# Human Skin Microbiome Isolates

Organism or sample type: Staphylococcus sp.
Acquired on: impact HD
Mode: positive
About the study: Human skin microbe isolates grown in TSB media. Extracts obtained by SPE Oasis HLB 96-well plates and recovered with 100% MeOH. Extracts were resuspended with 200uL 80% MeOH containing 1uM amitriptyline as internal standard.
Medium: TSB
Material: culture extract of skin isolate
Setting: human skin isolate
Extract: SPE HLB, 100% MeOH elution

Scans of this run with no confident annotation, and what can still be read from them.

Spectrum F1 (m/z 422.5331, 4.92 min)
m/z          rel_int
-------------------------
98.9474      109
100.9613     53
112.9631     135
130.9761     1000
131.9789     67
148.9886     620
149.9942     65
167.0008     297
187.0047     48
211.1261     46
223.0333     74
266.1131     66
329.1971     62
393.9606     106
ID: Reads as inorganic or metal-containing ion. Confidence 0.80.

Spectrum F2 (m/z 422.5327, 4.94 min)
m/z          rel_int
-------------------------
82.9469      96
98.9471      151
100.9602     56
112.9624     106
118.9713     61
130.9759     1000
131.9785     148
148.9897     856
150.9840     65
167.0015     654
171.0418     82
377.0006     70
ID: Reads as inorganic or metal-containing ion. Confidence 0.80.

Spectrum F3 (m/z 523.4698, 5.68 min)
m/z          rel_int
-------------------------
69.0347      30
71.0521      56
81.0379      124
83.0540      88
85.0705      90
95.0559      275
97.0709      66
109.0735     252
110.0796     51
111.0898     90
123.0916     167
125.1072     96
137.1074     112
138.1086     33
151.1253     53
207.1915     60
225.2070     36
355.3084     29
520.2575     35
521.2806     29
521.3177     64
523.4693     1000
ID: Small ions: 137.1074 C8H13N2+, 125.1072 C7H13N2+, 123.0916 C7H11N2+. Formula: undetermined. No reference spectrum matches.

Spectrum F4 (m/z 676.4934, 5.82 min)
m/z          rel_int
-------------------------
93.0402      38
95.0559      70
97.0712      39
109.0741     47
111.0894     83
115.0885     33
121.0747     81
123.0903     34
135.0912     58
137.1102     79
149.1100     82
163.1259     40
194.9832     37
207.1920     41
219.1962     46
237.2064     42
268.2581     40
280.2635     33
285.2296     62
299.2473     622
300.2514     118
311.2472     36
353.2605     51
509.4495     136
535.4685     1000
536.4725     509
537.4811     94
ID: Ion formula C36H71NO8P+; adduct and structure open. A better scan would help confirm this.

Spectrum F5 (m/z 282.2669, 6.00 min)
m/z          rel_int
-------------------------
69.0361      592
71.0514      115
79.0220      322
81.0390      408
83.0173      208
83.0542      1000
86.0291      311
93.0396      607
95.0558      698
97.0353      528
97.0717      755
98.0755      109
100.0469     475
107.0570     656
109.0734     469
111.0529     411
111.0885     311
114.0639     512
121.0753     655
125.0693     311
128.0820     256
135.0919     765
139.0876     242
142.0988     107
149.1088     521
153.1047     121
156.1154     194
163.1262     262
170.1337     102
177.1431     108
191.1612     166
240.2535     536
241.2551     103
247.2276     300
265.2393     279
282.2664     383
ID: Neutral losses: NH3 to 265.2393. Formula: undetermined. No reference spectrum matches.

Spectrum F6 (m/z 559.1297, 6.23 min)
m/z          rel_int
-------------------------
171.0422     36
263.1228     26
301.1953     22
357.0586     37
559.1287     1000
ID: Best ion formula, uncertain: C26H25ClN6NaO3S+. A better scan would help confirm this. Confidence 0.69.
Chance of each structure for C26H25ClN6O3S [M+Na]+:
8% N#CCCN(C1CCCC1)S(=O)(=O)c1ccc(Nc2ncc3c(n2)-c2ccc(Cl)cc2NC(=O)C3)cc1
3% [C-]#[N+]CCN(C1CCCC1)S(=O)(=O)c1ccc(Nc2ncc3c(n2)-c2ccc(Cl)cc2NC(=O)C3)cc1
89% other
Assigned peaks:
559.1287 C26H25ClN6NaO3S+ precursor
357.0586 C22H13O3S+

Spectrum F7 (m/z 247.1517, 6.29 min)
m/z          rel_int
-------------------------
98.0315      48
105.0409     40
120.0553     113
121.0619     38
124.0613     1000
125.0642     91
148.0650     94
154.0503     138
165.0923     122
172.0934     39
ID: Formula: undetermined. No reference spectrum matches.

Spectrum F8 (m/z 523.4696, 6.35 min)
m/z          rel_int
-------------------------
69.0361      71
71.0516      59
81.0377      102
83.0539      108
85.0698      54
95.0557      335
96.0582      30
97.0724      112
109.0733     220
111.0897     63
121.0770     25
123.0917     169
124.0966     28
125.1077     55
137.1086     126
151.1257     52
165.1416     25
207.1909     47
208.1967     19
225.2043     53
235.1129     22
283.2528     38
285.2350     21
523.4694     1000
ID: Small ions: 125.1077 C7H13N2+, 123.0917 C7H11N2+. Formula: undetermined. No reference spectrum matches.

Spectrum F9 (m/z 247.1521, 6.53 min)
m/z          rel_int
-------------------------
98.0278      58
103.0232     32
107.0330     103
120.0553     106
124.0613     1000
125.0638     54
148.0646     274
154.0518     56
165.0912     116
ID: Formula: undetermined. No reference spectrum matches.

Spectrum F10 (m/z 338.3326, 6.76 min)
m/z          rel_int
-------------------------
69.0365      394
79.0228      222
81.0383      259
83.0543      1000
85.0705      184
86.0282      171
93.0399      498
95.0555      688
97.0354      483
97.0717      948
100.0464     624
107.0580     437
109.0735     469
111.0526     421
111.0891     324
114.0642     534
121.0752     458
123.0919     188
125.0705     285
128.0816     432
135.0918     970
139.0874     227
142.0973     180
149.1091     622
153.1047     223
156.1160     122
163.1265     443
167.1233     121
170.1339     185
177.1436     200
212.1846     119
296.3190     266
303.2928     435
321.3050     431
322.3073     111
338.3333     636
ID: Neutral losses: NH3 to 321.3050. Small ions: 135.0918 C8H11N2+, 128.0816 C5H10N3O+, 125.0705 C6H9N2O+, 123.0919 C7H11N2+. Formula: undetermined. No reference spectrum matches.

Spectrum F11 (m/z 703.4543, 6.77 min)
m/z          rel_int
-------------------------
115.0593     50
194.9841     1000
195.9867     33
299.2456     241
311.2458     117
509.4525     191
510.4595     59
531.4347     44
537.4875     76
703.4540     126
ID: Best ion formula, uncertain: C35H69NaO10P+.
Assigned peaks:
703.4540 C35H69NaO10P+ precursor
537.4875 C34H65O4+
509.4525 C30H62NaO4+

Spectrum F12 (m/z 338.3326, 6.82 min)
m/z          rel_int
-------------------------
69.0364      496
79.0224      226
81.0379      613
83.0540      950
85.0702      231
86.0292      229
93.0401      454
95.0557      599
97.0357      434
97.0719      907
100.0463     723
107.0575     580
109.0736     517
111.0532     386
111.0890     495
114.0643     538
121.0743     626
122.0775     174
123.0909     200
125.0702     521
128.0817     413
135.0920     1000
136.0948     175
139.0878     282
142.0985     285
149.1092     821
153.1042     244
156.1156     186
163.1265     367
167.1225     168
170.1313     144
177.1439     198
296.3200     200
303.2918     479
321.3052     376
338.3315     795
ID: Neutral losses: NH3 to 321.3052. Small ions: 135.0920 C8H11N2+, 128.0817 C5H10N3O+. Formula: undetermined. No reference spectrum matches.

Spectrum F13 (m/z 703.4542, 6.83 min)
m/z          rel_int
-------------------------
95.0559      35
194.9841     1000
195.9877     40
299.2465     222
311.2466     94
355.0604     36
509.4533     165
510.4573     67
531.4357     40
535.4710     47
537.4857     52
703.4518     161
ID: Best ion formula, uncertain: C35H69NaO10P+.
Assigned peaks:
703.4518 C35H69NaO10P+ precursor
537.4857 C32H66NaO4+
509.4533 C30H62NaO4+

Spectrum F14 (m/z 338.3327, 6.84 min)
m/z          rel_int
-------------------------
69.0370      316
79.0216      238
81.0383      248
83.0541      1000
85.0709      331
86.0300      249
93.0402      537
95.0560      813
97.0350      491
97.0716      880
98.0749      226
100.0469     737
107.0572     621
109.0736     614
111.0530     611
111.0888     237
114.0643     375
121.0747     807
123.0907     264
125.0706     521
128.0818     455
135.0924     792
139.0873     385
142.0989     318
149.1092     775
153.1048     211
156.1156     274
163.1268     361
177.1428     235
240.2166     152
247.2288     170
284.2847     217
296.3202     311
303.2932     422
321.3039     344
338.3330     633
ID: Small ions: 128.0818 C5H10N3O+, 125.0706 C6H9N2O+. Formula: undetermined. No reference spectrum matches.

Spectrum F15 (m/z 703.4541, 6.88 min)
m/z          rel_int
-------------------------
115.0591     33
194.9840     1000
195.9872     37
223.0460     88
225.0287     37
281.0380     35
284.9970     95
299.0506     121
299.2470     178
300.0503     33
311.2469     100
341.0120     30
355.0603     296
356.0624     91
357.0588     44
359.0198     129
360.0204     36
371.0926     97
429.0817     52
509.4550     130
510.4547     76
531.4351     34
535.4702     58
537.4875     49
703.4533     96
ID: Best ion formula, uncertain: C35H69NaO10P+.
Assigned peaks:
703.4533 C35H69NaO10P+ precursor
537.4875 C34H65O4+
299.0506 C7H17NaO9P+

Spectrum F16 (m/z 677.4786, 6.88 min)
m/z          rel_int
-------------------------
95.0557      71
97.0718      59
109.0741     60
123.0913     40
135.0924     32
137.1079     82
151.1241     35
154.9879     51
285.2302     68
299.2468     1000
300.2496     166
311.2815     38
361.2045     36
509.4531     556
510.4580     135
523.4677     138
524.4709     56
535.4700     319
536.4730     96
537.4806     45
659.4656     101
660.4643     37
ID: Neutral losses: H2O to 659.4656. Small ions: 137.1079 C8H13N2+. Formula: undetermined. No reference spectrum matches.
